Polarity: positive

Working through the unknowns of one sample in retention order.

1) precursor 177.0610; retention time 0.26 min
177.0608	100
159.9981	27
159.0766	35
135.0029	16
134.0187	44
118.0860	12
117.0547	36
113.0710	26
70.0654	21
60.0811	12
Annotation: No confident formula. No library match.

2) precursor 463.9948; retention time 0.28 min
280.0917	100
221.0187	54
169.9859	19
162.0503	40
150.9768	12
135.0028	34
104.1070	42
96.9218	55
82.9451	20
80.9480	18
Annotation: Small ions: 104.1070 C5H14NO+. Often a marker: 104.1070 (choline); isomers are possible. No confident formula. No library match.

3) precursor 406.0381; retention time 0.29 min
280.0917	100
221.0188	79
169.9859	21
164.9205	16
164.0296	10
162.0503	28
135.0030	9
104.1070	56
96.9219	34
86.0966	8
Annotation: Small ions: 104.1070 C5H14NO+, 86.0966 C5H12N+. Often a marker: 104.1070 (choline); isomers are possible. Candidate ion formulas, none certain: C13H16N3O8S2+ (score 0.09, explains 63%). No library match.
